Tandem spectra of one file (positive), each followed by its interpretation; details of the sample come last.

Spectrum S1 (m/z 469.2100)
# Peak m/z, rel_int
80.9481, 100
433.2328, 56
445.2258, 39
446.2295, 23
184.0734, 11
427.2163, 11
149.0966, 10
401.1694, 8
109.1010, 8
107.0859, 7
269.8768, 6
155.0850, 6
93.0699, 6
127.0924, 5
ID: Neutral losses: HCl to 433.2328. Fragments with one fitting formula: 149.0966 C10H13O+, 109.1010 C8H13+, 107.0859 C8H11+. Elutes at 332 s.

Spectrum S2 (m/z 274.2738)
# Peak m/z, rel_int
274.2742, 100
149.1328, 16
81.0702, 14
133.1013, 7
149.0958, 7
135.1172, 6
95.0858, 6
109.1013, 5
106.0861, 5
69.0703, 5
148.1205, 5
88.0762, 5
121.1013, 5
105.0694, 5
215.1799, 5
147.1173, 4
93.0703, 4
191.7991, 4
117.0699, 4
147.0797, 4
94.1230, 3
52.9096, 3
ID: Best ion formula, uncertain: C16H36NO2+. Elutes at 334 s.
Candidates for C16H32O2 [M+NH4]+, with the chance of each: Palmitic acid, CCCCCCCCCCCCCCCC(=O)O (23%); none of these (77%)

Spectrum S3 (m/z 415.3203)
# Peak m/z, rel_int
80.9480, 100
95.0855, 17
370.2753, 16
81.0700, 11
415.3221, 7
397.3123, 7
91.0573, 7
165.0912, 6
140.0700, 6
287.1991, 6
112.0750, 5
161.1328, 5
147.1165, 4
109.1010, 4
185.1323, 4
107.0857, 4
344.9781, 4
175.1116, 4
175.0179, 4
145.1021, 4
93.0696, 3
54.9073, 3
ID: Best ion formula, uncertain: C27H43O3+. Some main peaks are unassigned, so the spectrum may be mixed. Elutes at 337 s.

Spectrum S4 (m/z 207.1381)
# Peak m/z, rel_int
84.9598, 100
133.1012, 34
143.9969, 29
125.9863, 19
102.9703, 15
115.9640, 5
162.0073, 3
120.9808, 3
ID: The ion is C13H19O2+. A better scan would help confirm this. Some main peaks are unassigned, so the spectrum may be mixed. Elutes at 337 s.

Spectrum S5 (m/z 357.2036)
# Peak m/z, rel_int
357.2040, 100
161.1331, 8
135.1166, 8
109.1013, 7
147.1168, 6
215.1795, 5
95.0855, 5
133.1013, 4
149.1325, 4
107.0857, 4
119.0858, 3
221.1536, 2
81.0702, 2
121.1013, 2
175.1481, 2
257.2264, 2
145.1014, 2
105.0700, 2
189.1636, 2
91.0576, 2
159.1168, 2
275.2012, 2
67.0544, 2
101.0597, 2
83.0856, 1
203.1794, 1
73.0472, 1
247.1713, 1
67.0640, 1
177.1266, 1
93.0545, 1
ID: Likely formula C20H30O4 ([M+Na]+, ion C20H30NaO4+). Elutes at 337 s.

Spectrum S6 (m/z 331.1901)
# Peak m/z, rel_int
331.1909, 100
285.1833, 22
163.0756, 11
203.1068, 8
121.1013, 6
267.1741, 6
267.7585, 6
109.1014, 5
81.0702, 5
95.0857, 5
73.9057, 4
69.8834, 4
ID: The ion is C20H27O4+. Elutes at 343 s.

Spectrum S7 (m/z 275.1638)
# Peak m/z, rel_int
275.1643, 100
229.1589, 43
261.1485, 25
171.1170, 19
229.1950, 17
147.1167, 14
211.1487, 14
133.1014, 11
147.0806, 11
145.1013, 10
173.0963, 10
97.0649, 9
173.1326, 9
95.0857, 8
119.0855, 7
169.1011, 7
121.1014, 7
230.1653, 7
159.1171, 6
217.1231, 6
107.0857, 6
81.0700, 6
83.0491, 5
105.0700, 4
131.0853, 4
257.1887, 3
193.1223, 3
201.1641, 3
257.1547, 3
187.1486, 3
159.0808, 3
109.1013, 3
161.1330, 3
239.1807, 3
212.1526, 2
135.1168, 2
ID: [M+H]+ of C17H22O3; a weak lead is CC12CCCC3(OC1=O)C2CC=C1CC(=O)CCC13C or something close to it. Elutes at 347 s.
Candidates for C17H22O3 [M+H]+, with the chance of each: CC12CCCC3(OC1=O)C2CC=C1CC(=O)CCC13C (10%); CC1(C(=O)O)CCCC2(C)C3=CC(=O)CCC3=CCC12 (7%); CC12CCC(=O)C=C1CCC1C2=CCCC1(C)C(=O)O (6%); CC1C(=O)CCC2(C)C1=CCC1(C(=O)O)CCCC=C21 (5%); none of these (72%)

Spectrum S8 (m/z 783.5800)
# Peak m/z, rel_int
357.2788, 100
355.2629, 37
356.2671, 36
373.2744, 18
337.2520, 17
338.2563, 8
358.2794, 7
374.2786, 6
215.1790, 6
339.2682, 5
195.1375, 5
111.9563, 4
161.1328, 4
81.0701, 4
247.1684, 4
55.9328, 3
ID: Best ion formula, uncertain: C48H79O8+. Elutes at 348 s.

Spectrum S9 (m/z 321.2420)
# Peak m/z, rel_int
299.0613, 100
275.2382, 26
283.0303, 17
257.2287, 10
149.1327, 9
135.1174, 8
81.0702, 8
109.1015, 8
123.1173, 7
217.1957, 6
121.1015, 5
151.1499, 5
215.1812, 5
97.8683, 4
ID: Likely formula C20H32O3 ([M+H]+, ion C20H33O3+). Some main peaks are unassigned, so the spectrum may be mixed. Elutes at 352 s.

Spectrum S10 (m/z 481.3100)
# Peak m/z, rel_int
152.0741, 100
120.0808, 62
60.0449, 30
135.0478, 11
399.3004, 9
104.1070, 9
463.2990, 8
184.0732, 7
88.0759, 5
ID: Ranked ion formulas (unconfirmed): C26H45N2O4S+ 0.36. Fragments with one fitting formula: 120.0808 C8H10N+, 104.1070 C5H14NO+, 60.0449 C2H6NO+. Possible markers: 120.0808 (phenylalanine immonium). Elutes at 354 s.

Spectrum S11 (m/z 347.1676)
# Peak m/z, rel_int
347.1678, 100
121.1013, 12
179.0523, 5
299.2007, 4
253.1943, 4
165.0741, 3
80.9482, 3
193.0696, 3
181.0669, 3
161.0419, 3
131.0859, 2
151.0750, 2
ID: Ranked ion formulas (unconfirmed): C20H27O3S+ 0.26. Fragments with one fitting formula: 131.0859 C10H11+, 121.1013 C9H13+. Elutes at 355 s.

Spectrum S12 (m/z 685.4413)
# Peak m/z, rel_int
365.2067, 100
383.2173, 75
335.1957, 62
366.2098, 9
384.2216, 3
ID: Ranked ion formulas (unconfirmed): C39H61N2O8+ 0.12. Elutes at 357 s.

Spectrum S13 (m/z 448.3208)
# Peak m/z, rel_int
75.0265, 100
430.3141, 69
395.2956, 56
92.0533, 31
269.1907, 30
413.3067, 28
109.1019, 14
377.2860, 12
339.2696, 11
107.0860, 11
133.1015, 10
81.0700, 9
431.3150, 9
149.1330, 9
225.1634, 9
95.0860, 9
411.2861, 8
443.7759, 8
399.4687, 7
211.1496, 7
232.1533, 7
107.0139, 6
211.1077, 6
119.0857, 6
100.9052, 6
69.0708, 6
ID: Fragments with one fitting formula: 133.1015 C10H13+, 109.1019 C8H13+, 107.0860 C8H11+. Elutes at 358 s.

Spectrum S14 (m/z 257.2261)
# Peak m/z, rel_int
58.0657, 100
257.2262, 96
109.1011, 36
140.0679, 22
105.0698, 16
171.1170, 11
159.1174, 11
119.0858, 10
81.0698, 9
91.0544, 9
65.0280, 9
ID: The ion is C19H29+. A better scan would help confirm this. Elutes at 362 s.

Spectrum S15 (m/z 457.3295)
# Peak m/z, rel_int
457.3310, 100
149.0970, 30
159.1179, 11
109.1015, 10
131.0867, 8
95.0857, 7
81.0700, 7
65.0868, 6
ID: Best ion formula, uncertain: C29H45O4+. A better scan would help confirm this. Elutes at 363 s.

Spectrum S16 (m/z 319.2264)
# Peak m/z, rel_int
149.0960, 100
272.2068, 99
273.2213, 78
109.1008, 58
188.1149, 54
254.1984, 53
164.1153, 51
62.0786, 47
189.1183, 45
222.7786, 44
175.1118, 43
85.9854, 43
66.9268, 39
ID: Main product ions: 273.2213 C19H29O+, 149.0960 C10H13O+. Likely formula C20H30O3 ([M+H]+, ion C20H31O3+). Elutes at 363 s.

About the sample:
Source: Rattus norvegicus
Acquired on: Q Exactive
Preparation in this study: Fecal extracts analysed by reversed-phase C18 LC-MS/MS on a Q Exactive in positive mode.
Run details: setting: normal light-dark cycle; treatment: prebiotic diet; material: feces
Data set: ONR Primary - Rat - fecal
